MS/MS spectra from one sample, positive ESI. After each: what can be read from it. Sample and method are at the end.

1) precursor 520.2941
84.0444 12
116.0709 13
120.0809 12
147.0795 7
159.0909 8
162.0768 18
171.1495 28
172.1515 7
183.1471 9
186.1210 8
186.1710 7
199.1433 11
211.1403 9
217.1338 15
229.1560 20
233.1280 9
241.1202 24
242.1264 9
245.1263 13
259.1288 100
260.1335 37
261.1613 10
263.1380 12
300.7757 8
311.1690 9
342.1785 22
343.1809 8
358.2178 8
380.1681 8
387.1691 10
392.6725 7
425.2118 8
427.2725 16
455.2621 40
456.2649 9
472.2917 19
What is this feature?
Mass differences fit CH4S to 472.2917. Small ions: 159.0909 C10H11N2+, 120.0809 C8H10N+, 116.0709 C5H10NO2+, 84.0444 C4H6NO+. Retention time: 4.2 min.

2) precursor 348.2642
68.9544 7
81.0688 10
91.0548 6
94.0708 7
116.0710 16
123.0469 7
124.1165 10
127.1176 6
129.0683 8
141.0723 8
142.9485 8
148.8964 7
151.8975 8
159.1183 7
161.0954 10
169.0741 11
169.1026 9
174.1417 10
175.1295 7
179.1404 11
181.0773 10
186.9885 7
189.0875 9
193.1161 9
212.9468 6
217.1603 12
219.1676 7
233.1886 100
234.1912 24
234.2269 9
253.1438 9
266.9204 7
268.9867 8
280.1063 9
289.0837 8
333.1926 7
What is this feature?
Small ions: 116.0710 C5H10NO2+, 91.0548 C7H7+. Tentative formulas, best first: C20H34N3O2+, score 0.10. Retention time: 5.0 min.

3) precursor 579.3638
86.0934 12
104.0534 11
119.0834 10
146.1004 9
148.0822 9
190.1163 9
204.1365 9
211.0331 7
242.1014 7
247.0038 9
247.0663 11
277.2154 7 C18H29O2+
279.0919 11
286.0323 8
292.1840 7
301.1765 100
302.1763 29
302.2251 10
303.1795 10
314.2234 8
319.1832 8
335.1461 11
338.1561 7
339.1658 7
347.0975 11
353.1731 10
355.2259 9
369.2546 9
392.6642 10
457.2725 9
461.1918 9
468.1853 8
489.0772 7
559.2552 8
564.3393 10
577.0665 8
Which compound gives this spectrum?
Best ion formula, uncertain: C34H52NaO6+. A better scan would help confirm this. Retention time: 6.6 min.

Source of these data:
Species: Staphylococcus aureus
Acquired on: maXis
Preparation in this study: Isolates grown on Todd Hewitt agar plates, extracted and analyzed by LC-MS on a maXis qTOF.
Sample: material: clinical isolate from cystic fibrosis patient; medium: Todd Hewitt agar
Dataset: CF Strains Todd Hewitt Agar
Keywords: Cystic fibrosis, bacterial isolates
Repository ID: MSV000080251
